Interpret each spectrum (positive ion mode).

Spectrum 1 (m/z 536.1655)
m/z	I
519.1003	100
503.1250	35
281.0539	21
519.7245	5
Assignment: Reads as siloxane background ion. A better scan would help confirm this. Confidence 0.93. Elutes at 16.0 min.

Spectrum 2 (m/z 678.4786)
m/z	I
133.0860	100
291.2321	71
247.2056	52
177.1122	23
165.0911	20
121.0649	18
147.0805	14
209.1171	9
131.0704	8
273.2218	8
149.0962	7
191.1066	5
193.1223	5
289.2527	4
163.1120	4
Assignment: [M+NH4]+ of C35H64O11; a weak lead is CCCCCCCCCc1ccc(OCCOCCOCCOCCOCCOCCOCCOCCOCCOCCO)cc1 or something close to it. Confidence 0.53. Elutes at 14.5 min.
Fragment ions: 291.2321 C19H31O2+ | 289.2527 C20H33O+ | 273.2218 C19H29O+ | 247.2056 C17H27O+ | 209.1171 C12H17O3+ | 193.1223 C12H17O2+ | 191.1066 C12H15O2+ | 177.1122 C8H17O4+ | 165.0911 C10H13O2+ | 163.1120 C11H15O+ | 149.0962 C10H13O+ | 147.0805 C10H11O+ | 133.0860 C6H13O3+ | 131.0704 C6H11O3+ | 121.0649 C8H9O+
Structure candidates for C35H64O11 [M+NH4]+, most likely first: 0.18 CCCCCCCCCc1ccc(OCCOCCOCCOCCOCCOCCOCCOCCOCCOCCO)cc1 | 0.06 CC(C)CC(C)CC(C)c1ccc(OCCOCCOCCOCCOCCOCCOCCOCCOCCOCCO)cc1 | 0.06 CCC(C)CCC(CC)c1ccc(OCCOCCOCCOCCOCCOCCOCCOCCOCCOCCO)cc1 | 0.04 CCCCCCC(C)(C)c1ccc(OCCOCCOCCOCCOCCOCCOCCOCCOCCOCCO)cc1 | 0.03 CC(C)CCCCCCc1ccc(OCCOCCOCCOCCOCCOCCOCCOCCOCCOCCO)cc1 | 0.63 other

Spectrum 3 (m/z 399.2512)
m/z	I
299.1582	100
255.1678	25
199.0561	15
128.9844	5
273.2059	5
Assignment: Tentative composition C18H40O7P+. Much of the strong signal is not assigned to this ion. Elutes at 15.9 min.

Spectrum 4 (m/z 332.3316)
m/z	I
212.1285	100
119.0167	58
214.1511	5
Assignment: Ion formula C23H42N+; adduct and structure open. A better scan would help confirm this. Much of the strong signal is not assigned to this ion. Elutes at 14.7 min.

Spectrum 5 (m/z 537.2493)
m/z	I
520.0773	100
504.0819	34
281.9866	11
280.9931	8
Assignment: Reads as siloxane background ion. A better scan would help confirm this. Confidence 0.93. Elutes at 14.7 min.

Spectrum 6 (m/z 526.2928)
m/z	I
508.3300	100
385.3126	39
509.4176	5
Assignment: Ion formula C27H45NO7P+; adduct and structure open. A better scan would help confirm this. Much of the strong signal is not assigned to this ion. Elutes at 15.3 min.

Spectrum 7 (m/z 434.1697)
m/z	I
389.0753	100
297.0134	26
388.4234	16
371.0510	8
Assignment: Reads as siloxane background ion. A better scan would help confirm this. Confidence 0.93. Elutes at 14.4 min.

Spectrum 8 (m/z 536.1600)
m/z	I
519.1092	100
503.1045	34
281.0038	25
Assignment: Reads as siloxane background ion. A better scan would help confirm this. Confidence 0.93. Elutes at 15.0 min.

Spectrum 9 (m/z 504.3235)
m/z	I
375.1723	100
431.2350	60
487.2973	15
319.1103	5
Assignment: Tentative composition C29H47NO4P+. Confidence 0.59. Elutes at 14.2 min.
Fragment ions: 487.2973 C29H44O4P+ loss of NH3 | 431.2350 C25H36O4P+ loss of C4H11N | 375.1723 C21H28O4P+ | 319.1103 C17H20O4P+
Structure candidates for C29H43O4P [M+NH4]+, most likely first: 0.29 CC(C)(C)c1cc2c(c(C(C)(C)C)c1)OP(=O)(O)Oc1c(cc(C(C)(C)C)cc1C(C)(C)C)C2 | 0.71 other

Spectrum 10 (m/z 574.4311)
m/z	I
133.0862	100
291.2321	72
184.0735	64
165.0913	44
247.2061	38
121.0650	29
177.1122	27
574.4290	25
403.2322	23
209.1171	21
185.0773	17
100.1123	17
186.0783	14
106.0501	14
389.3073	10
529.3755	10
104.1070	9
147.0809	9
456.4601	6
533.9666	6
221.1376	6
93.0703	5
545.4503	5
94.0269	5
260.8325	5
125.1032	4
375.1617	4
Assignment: Mass differences fit C2H7N to 529.3755. By mass alone: 133.0862 C6H13O3+, 106.0501 C3H8NO3+, 104.1070 C5H14NO+, 100.1123 C6H14N+, 93.0703 C7H9+. Elutes at 15.4 min.

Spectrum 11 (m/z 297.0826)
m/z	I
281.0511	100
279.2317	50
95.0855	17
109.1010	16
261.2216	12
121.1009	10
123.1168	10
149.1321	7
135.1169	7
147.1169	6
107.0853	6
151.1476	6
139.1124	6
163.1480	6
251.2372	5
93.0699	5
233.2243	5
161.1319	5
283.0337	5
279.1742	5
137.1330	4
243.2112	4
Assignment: Reads as siloxane background ion. A better scan would help confirm this. Confidence 0.93. Elutes at 14.5 min.

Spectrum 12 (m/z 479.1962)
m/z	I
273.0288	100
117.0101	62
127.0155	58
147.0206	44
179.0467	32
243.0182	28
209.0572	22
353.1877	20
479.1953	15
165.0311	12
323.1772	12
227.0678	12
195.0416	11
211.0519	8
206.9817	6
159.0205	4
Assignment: Ion C21H37O8P2+, likely [M+H]+ of C21H36O8P2; structure open. Confidence 0.81. Elutes at 14.6 min.
Fragment ions: 479.1953 precursor | 353.1877 C19H30O4P+ | 323.1772 C18H28O3P+ | 273.0288 C7H15O7P2+ | 243.0182 C6H13O6P2+ | 211.0519 C10H12O3P+ | 209.0572 C7H14O5P+ | 206.9817 C2H9O7P2+ | 195.0416 C6H12O5P+ | 179.0467 C6H12O4P+ | 165.0311 C5H10O4P+ | 159.0205 C6H8O3P+ | 147.0206 C5H8O3P+ | 127.0155 C2H8O4P+
Structure candidates for C21H36O8P2 [M+H]+, most likely first: 0.13 COP(=O)(OC)OCC1(CO)COP(Oc2ccc(C(C)(C)C)cc2C(C)(C)C)OC1 (in silico) | 0.87 other

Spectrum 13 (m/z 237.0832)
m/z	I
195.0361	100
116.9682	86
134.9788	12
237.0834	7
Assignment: Reads as calcium adduct ion (CaC8H21O3S+). Confidence 0.93. Elutes at 14.8 min.

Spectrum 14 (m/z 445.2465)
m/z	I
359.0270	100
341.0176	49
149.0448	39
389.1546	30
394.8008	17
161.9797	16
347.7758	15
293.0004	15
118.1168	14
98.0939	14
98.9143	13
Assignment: Reads as siloxane background ion. Confidence 0.95. Elutes at 14.5 min.

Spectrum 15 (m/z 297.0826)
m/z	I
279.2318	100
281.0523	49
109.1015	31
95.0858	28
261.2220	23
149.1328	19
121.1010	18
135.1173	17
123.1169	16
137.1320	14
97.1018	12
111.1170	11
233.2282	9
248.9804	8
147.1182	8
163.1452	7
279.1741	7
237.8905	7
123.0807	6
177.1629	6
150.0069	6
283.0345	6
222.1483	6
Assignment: Reads as siloxane background ion. A better scan would help confirm this. Confidence 0.93. Elutes at 15.5 min.

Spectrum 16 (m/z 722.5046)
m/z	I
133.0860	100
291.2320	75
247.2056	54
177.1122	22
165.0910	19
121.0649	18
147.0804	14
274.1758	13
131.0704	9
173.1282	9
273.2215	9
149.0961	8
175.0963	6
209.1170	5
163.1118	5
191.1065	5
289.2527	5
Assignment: [M+NH4]+ of C37H68O12; a weak lead is CCCCCCCCCc1ccc(OCCOCCOCCOCCOCCOCCOCCOCCOCCOCCOCCO)cc1 or something close to it. Confidence 0.53. Elutes at 14.4 min.
Fragment ions: 291.2320 C19H31O2+ | 289.2527 C20H33O+ | 273.2215 C19H29O+ | 247.2056 C17H27O+ | 209.1170 C12H17O3+ | 191.1065 C12H15O2+ | 177.1122 C8H17O4+ | 175.0963 C8H15O4+ | 165.0910 C10H13O2+ | 163.1118 C11H15O+ | 149.0961 C10H13O+ | 147.0804 C10H11O+ | 133.0860 C6H13O3+ | 131.0704 C6H11O3+ | 121.0649 C8H9O+
Structure candidates for C37H68O12 [M+NH4]+, most likely first: 0.22 CCCCCCCCCc1ccc(OCCOCCOCCOCCOCCOCCOCCOCCOCCOCCOCCO)cc1 | 0.05 CCCCCCC(C)(C)c1ccc(OCCOCCOCCOCCOCCOCCOCCOCCOCCOCCOCCO)cc1 | 0.05 CCC(C)CCC(CC)c1ccc(OCCOCCOCCOCCOCCOCCOCCOCCOCCOCCOCCO)cc1 | 0.04 CCCCCC(C)(CC)c1ccc(OCCOCCOCCOCCOCCOCCOCCOCCOCCOCCOCCO)cc1 | 0.64 other

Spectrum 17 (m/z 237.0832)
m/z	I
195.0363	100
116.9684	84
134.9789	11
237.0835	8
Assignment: Reads as calcium adduct ion (CaC8H21O3S+). Confidence 0.93. Elutes at 15.8 min.

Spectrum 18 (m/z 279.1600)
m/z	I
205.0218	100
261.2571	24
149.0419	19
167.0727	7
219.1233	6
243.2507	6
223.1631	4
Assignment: Ion formula C16H23O4+; adduct and structure open. A better scan would help confirm this. Much of the strong signal is not assigned to this ion. Elutes at 15.3 min.

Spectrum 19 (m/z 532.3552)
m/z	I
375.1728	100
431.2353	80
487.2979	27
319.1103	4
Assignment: Mass differences fit C2H7N to 487.2979. Ranked ion formulas (unconfirmed): C31H51NO4P+, score 0.40. Elutes at 16.0 min.

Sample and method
Species: Mus musculus
MS platform: LTQ Orbitrap Velos
Study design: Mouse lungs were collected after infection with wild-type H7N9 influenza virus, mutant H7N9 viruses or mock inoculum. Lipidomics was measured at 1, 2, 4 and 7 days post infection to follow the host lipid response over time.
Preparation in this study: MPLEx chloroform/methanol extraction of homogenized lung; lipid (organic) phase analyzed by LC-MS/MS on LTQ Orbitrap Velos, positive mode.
Material: lung
Time: 4 days
Method: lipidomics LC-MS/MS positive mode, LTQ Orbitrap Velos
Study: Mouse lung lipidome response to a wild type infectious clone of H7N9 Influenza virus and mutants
